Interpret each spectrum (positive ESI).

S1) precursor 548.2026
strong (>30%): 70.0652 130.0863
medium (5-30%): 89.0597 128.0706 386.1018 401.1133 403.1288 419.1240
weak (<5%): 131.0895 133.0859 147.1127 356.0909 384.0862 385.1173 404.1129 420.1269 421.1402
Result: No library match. Candidate ion formulas, none certain: C29H30N3O8+, score 0.14. Low-mass fragments fit 130.0863 C6H12NO2+, 128.0706 C6H10NO2+, 89.0597 C4H9O2+, 70.0652 C4H8N+. RT 523 s.

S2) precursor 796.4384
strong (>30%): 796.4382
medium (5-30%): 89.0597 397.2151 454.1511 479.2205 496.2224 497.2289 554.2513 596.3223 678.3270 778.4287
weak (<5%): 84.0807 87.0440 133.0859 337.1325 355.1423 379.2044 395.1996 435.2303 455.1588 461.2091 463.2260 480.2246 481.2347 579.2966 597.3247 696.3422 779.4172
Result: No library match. No formula scored well. Precursor loses H2O to 778.4287. Low-mass fragments fit 133.0859 C6H13O3+, 89.0597 C4H9O2+, 87.0440 C4H7O2+, 84.0807 C5H10N+. RT 536 s.

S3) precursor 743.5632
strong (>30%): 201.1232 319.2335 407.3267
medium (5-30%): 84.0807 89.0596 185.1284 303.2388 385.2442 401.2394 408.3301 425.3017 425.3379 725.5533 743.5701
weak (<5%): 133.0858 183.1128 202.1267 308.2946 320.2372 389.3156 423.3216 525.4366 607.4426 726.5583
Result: Tentatively CC(C)CCCCCCCCCCCC(=O)N(O)CCCCCNC(=O)CCC(=O)N(O)CCCCCNC(=O)CCC(=O)N(O)CCCCCN or a related isomer (C38H74N6O8, [M+H]+). Class: Fatty Acyls. RT 539 s.
Ranked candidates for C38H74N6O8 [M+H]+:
- 0.36 CC(C)CCCCCCCCCCCC(=O)N(O)CCCCCNC(=O)CCC(=O)N(O)CCCCCNC(=O)CCC(=O)N(O)CCCCCN
- 0.04 CCCCCCCCCCCCCCC(=O)N(O)CCCCCNC(=O)CCC(=O)N(O)CCCCCNC(=O)CCC(=O)N(O)CCCCCN (in silico)
- 0.60 none of these
Peak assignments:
- m/z 743.5701 C38H75N6O8+ (precursor)
- m/z 725.5533 C38H73N6O7+
- m/z 425.3379 C24H45N2O4+
- m/z 425.3017 C23H41N2O5+
- m/z 407.3267 C24H43N2O3+
- m/z 401.2394 C18H33N4O6+
- m/z 385.2442 C18H33N4O5+
- m/z 319.2335 C14H31N4O4+
- m/z 308.2946 C20H38NO+
- m/z 303.2388 C14H31N4O3+
- m/z 201.1232 C9H17N2O3+
- m/z 185.1284 C9H17N2O2+
- m/z 183.1128 C9H15N2O2+
- m/z 84.0807 C5H10N+

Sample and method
Organism or sample type: Micromonospora chokoriensis
Instrument: Q Exactive
Method: Q Exactive
Medium: A1 agar
Extract: Bligh and Dyer extraction, lower layer, methanol reconstituted
Data set: Micromonospora DesFerrioxamines
